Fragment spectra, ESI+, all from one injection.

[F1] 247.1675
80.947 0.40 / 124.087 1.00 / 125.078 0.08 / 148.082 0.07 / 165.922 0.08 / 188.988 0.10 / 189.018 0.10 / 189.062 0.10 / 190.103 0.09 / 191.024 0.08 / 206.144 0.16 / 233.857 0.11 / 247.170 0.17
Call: Ion formula probably C12H19N6+. A better scan would help confirm this. tR 12.4 min.
Assigned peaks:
  124.087 = C6H10N3+

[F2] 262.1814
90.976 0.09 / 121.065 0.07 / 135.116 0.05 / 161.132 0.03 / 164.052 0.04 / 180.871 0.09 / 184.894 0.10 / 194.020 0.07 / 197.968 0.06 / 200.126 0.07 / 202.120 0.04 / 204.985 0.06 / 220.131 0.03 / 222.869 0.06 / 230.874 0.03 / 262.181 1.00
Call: Ion formula probably C16H24NO2+. A better scan would help confirm this. tR 12.4 min.

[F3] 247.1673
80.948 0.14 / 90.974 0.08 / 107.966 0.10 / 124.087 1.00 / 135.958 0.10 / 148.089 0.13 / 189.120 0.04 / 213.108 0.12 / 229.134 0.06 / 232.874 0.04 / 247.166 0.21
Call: Ion formula probably C12H19N6+. A better scan would help confirm this. tR 12.5 min.
Assigned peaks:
  124.087 = C6H10N3+
  247.166 = C12H19N6+ precursor

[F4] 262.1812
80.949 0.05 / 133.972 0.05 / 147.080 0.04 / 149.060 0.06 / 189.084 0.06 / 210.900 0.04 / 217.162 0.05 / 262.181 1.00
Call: Ion formula probably C16H24NO2+. A better scan would help confirm this. tR 12.5 min.

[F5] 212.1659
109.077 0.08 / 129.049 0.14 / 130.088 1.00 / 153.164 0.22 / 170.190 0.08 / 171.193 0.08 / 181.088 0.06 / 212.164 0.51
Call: Composition C12H22NO2+; not identified further. A better scan would help confirm this. tR 12.5 min.

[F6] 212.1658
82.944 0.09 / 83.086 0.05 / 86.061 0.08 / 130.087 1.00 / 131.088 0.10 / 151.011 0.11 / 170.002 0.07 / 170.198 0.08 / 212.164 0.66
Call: Likely formula C12H21NO2 ([M+H]+, ion C12H22NO2+). tR 12.5 min.
Possible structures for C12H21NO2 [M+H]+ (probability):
  1-(cyclohexylamino)cyclopentane-1-carboxylic acid, O=C(O)C1(NC2CCCCC2)CCCC1: 14%
  cyclohexyl piperidine-2-carboxylate, O=C(OC1CCCCC1)C1CCCCN1: 4%
  cyclohexyl piperidine-1-carboxylate, O=C(OC1CCCCC1)N1CCCCC1: 4%
  not listed: 78%
Assigned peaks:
  83.086 = C6H11+
  86.061 = C4H8NO+
  130.087 = C6H12NO2+ (C6H10 lost)
  212.164 = C12H22NO2+ precursor

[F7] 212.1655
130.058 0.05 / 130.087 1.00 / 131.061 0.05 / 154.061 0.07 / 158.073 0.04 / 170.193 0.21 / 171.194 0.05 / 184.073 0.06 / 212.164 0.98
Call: Likely formula C12H21NO2 ([M+H]+, ion C12H22NO2+). A better scan would help confirm this. tR 12.5 min.
Possible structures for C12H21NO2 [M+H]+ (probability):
  1-(cyclohexylamino)cyclopentane-1-carboxylic acid, O=C(O)C1(NC2CCCCC2)CCCC1: 13%
  cyclohexyl piperidine-2-carboxylate, O=C(OC1CCCCC1)C1CCCCN1: 4%
  cyclohexyl piperidine-1-carboxylate, O=C(OC1CCCCC1)N1CCCCC1: 3%
  not listed: 80%
Assigned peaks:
  130.087 = C6H12NO2+ (C6H10 lost)
  212.164 = C12H22NO2+ precursor

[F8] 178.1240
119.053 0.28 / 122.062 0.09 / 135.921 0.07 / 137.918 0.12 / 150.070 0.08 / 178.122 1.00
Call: Composition C11H16NO+; not identified further. A better scan would help confirm this. tR 12.6 min.

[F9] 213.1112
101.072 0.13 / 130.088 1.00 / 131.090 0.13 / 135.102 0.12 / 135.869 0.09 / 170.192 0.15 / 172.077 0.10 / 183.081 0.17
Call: Unknown. tR 12.6 min.

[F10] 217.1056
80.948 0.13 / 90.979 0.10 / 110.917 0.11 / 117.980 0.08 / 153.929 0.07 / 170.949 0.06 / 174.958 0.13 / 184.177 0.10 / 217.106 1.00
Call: Reads as inorganic or metal-containing ion. A better scan would help confirm this. tR 12.6 min.

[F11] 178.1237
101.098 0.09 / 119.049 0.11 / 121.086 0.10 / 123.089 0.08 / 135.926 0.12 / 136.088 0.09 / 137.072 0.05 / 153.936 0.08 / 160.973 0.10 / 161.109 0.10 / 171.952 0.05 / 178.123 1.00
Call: Composition C11H16NO+; not identified further. A better scan would help confirm this. tR 12.6 min.

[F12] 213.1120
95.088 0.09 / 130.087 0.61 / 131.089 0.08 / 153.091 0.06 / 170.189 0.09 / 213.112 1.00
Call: Losses from the precursor: C2H4O2 to 153.091. tR 12.6 min.

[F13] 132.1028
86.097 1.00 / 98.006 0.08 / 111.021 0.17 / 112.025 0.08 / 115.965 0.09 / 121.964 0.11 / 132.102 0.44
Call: Likely formula C6H13NO2 ([M+H]+, ion C6H14NO2+). Class: Carboxylic acids and derivatives. A better scan would help confirm this. tR 12.7 min.
Possible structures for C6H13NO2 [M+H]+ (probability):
  Leucine, CC(C)CC(N)C(=O)O: 27%
  Isoleucine, CCC(C)C(N)C(=O)O: 11%
  not listed: 62%
Assigned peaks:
  86.097 = C5H12N+ (CH2O2 lost)
  132.102 = C6H14NO2+ precursor

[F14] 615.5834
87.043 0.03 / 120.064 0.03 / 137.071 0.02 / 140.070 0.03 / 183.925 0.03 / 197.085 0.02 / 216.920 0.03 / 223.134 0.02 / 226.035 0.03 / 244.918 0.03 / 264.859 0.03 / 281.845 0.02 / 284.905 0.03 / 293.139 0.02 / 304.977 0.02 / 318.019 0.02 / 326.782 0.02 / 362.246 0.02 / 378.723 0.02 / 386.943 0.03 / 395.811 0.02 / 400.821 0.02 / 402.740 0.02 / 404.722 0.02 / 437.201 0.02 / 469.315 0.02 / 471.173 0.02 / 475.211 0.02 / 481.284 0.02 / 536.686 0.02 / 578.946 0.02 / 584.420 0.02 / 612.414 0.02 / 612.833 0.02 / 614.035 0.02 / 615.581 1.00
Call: Ion formula probably C38H76N2NaO2+. This ion alone may not settle the call. tR 12.7 min.

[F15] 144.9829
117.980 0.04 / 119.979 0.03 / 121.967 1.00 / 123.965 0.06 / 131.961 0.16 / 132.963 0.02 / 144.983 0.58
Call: Ion formula probably C5H2N2NaS+. The call may need more than this one scan. Much of the strong signal is not assigned to this ion. tR 12.7 min.

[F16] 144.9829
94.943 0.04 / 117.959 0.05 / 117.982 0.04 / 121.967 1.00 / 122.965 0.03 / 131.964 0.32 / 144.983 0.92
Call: Ion formula probably C5H2N2NaS+. The call may need more than this one scan. Much of the strong signal is not assigned to this ion. tR 12.8 min.

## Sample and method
Instrument: maXis
Run type: blank
Title: CalTech murine model autism study
Repository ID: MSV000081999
